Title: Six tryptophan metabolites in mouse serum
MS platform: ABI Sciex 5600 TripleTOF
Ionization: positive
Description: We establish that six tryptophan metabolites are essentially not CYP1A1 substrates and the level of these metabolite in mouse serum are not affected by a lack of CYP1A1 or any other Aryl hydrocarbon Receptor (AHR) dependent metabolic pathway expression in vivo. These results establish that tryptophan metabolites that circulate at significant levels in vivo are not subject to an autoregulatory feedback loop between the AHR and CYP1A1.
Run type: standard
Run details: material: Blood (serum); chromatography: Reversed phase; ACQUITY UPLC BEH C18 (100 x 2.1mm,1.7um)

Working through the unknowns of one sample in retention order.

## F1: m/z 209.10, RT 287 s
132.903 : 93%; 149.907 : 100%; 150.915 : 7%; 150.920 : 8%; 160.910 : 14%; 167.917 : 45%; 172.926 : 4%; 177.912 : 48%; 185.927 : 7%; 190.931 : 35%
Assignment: Likely inorganic or metal-containing ion. The spectrum may be mixed.

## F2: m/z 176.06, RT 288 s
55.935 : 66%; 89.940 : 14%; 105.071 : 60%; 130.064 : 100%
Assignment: Likely inorganic or metal-containing ion. A better scan would help confirm this.

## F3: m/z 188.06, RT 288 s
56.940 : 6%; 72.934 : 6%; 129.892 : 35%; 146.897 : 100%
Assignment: Likely inorganic or metal-containing ion.

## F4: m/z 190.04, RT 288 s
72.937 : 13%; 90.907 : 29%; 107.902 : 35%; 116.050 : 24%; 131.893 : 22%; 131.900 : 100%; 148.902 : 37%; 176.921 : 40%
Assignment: Likely inorganic or metal-containing ion. A better scan would help confirm this.

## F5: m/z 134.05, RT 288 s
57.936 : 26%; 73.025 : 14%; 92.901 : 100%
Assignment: Likely inorganic or metal-containing ion. A better scan would help confirm this.

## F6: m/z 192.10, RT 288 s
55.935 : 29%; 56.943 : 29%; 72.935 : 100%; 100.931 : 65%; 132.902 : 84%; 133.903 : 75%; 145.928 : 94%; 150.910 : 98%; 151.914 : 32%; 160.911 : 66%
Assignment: Likely inorganic or metal-containing ion.

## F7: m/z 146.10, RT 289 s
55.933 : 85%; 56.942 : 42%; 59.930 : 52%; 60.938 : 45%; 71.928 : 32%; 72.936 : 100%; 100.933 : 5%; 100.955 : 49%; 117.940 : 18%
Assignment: Likely inorganic or metal-containing ion.

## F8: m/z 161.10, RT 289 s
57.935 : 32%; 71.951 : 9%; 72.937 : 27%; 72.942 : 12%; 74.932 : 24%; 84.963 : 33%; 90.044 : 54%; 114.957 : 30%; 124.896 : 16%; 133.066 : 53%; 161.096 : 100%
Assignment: Likely inorganic or metal-containing ion. A better scan would help confirm this.

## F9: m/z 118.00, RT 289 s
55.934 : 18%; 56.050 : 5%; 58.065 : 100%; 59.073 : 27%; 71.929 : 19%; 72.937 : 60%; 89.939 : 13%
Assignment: Likely inorganic or metal-containing ion.

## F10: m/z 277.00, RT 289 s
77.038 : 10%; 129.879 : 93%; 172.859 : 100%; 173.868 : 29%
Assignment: Likely inorganic or metal-containing ion. A better scan would help confirm this.

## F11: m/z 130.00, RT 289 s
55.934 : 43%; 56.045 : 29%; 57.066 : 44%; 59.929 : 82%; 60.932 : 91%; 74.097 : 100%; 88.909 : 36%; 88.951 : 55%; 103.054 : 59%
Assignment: Likely inorganic or metal-containing ion. A better scan would help confirm this.

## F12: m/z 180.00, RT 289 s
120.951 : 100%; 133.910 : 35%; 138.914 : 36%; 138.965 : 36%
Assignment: Likely inorganic or metal-containing ion. A better scan would help confirm this.

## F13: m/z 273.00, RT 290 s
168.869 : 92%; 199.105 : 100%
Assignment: Likely inorganic or metal-containing ion. A better scan would help confirm this.

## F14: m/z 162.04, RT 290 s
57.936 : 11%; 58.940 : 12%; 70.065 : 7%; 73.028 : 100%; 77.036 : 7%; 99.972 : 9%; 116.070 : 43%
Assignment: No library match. No formula scored well.

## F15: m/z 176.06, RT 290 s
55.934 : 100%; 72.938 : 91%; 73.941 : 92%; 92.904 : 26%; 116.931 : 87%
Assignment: Likely inorganic or metal-containing ion. A better scan would help confirm this.

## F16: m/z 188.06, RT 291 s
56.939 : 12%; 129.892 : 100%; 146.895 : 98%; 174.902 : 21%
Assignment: Likely inorganic or metal-containing ion.

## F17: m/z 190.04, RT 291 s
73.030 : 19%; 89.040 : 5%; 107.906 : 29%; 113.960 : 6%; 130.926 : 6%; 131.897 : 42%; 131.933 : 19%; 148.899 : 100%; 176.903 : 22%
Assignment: Likely inorganic or metal-containing ion.

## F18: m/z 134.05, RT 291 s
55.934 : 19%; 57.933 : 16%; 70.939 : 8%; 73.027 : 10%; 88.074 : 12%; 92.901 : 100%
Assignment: Likely inorganic or metal-containing ion.

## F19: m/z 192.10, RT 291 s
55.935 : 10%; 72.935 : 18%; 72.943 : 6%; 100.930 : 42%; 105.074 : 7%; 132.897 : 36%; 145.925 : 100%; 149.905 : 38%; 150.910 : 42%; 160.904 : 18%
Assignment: Likely inorganic or metal-containing ion. A better scan would help confirm this.
